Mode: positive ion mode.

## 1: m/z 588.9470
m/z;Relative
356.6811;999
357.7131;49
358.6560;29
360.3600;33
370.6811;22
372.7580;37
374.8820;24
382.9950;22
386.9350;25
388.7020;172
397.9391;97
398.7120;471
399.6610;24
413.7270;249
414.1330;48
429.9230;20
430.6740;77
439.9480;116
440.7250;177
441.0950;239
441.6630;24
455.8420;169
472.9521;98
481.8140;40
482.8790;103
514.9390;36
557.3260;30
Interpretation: Likely inorganic or metal-containing ion. Confidence 0.65. RT = 43.0 min

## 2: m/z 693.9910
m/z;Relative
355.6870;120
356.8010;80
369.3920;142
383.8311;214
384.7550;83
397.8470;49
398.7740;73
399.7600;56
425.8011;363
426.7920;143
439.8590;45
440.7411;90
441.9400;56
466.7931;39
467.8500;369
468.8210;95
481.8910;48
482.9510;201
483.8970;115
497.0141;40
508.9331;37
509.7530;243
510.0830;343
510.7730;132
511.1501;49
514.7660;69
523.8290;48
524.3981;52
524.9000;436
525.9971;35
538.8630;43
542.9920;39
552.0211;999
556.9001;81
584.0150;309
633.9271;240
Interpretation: Likely inorganic or metal-containing ion. Confidence 0.65. RT = 43.1 min

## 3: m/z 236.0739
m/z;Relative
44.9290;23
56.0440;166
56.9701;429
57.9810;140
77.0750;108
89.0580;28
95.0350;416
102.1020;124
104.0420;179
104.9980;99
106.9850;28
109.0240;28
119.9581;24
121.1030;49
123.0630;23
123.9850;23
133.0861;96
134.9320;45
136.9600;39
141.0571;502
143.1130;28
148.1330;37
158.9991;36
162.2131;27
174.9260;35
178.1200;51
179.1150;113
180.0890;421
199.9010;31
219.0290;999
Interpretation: No confident formula. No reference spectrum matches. RT = 43.0 min

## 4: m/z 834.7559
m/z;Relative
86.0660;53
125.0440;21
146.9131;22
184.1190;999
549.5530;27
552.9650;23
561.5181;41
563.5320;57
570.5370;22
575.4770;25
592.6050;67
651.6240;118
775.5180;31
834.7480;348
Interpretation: Tentative composition C52H100NO6+. This scan alone may not settle the call. Much of the strong signal is not assigned to this ion. RT = 43.1 min

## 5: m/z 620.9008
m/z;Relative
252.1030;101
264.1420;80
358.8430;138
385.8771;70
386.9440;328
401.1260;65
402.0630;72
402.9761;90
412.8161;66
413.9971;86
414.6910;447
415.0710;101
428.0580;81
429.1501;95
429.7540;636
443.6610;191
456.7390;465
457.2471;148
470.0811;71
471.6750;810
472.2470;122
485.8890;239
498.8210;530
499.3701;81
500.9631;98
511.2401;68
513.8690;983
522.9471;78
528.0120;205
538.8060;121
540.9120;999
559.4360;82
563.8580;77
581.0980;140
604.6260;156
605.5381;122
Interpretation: Likely inorganic or metal-containing ion. Confidence 0.65. RT = 43.0 min

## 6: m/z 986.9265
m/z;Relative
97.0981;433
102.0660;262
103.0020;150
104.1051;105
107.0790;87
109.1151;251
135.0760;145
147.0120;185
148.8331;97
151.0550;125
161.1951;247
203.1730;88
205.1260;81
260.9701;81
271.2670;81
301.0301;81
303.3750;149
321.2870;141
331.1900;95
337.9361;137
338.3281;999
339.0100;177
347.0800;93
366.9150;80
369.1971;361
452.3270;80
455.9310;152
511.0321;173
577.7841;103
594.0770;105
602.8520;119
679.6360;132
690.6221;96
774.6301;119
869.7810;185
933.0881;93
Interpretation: No confident formula. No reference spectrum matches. RT = 43.0 min

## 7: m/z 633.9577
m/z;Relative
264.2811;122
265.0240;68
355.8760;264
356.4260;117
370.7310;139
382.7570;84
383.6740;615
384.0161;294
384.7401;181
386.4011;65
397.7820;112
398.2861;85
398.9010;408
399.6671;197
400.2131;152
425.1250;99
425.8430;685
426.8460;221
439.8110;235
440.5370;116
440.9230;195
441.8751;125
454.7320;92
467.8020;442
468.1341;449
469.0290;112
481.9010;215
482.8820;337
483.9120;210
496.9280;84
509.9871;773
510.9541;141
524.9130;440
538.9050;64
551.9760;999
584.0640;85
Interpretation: Likely inorganic or metal-containing ion. Confidence 0.65. RT = 43.0 min

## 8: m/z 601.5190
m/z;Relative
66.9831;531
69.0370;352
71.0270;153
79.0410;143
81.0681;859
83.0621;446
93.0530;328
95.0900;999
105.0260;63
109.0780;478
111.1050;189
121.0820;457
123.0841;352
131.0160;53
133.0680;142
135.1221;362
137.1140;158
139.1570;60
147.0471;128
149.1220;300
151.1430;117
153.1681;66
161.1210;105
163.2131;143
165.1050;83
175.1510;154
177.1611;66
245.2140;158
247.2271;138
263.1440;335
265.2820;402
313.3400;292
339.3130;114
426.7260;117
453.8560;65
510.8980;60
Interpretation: Tentative composition C39H69O4+. RT = 43.0 min

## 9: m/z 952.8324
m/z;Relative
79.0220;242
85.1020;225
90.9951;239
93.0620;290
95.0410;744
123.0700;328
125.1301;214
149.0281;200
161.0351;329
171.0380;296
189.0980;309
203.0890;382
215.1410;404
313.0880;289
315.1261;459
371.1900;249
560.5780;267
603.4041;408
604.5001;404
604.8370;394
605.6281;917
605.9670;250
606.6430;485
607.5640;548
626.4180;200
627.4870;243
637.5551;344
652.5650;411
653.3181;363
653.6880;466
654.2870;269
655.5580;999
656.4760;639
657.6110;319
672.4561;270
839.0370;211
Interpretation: Tentative composition C61H110NO6+. Much of the strong signal is not assigned to this ion. RT = 43.0 min

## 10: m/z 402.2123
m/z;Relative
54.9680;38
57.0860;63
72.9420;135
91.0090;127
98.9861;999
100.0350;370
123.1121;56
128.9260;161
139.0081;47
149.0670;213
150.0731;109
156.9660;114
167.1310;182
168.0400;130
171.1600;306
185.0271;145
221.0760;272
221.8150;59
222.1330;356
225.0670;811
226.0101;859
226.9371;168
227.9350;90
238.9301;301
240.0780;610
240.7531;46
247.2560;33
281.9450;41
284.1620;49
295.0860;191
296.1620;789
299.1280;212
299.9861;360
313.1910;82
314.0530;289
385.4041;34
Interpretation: Likely siloxane background ion. This scan alone may not settle the call. Confidence 0.93. RT = 43.1 min

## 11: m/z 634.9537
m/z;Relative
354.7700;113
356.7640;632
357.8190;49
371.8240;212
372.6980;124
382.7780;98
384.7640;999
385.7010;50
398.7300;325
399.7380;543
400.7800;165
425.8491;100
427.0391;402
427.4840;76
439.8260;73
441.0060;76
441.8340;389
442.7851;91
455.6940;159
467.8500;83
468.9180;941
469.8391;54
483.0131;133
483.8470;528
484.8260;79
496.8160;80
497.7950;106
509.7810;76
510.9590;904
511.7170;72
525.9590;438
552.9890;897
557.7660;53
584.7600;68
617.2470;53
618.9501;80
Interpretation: Likely inorganic or metal-containing ion. Confidence 0.65. RT = 43.0 min

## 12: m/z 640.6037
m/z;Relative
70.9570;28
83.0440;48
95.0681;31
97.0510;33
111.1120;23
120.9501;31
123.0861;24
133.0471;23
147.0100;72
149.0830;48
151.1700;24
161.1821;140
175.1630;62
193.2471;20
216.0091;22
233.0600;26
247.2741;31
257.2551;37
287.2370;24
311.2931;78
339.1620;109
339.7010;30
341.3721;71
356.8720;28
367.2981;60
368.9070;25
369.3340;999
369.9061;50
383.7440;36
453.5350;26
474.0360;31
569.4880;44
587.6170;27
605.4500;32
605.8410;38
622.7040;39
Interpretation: Tentative composition C43H78NO2+. This scan alone may not settle the call. Much of the strong signal is not assigned to this ion. RT = 43.1 min

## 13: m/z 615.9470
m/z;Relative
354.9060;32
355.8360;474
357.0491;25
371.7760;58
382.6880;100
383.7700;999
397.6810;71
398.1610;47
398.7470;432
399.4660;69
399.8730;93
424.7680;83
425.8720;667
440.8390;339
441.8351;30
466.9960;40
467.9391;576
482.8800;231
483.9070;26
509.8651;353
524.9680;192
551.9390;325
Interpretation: Likely inorganic or metal-containing ion. Confidence 0.65. RT = 43.1 min

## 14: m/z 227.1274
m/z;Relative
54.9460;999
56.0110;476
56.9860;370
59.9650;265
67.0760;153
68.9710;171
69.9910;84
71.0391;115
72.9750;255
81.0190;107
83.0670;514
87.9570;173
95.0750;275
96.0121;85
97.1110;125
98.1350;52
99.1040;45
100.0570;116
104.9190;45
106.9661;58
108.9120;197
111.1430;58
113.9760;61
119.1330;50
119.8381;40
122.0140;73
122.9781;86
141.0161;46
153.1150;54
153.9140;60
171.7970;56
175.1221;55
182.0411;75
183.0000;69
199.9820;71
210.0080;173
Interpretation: Tentative composition C12H19O4+. This scan alone may not settle the call. Much of the strong signal is not assigned to this ion. RT = 43.0 min

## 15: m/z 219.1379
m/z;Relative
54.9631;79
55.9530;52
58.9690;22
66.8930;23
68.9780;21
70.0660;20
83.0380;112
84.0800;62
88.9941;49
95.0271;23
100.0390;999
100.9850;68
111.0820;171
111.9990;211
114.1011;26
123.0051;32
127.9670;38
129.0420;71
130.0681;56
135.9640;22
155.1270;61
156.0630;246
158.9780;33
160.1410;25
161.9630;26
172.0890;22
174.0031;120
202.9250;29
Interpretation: No confident formula. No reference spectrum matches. RT = 43.1 min

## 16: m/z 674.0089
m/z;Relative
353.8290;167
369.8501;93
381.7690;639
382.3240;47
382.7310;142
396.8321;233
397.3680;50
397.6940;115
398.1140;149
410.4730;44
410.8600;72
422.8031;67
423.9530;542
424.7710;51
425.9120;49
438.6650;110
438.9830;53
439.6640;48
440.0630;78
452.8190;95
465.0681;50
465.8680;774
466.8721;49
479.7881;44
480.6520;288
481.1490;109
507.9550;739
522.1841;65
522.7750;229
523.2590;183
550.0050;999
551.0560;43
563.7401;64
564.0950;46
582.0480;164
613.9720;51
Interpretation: Likely inorganic or metal-containing ion. Confidence 0.65. RT = 43.1 min

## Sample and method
Organism: Homo sapiens
Acquired on: Orbitrap Eclipse
Study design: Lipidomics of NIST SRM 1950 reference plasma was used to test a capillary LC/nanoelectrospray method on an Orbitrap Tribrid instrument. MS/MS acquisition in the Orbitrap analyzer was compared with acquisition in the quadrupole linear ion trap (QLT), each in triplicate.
Method: MS/MS in quadrupole linear ion trap
Material: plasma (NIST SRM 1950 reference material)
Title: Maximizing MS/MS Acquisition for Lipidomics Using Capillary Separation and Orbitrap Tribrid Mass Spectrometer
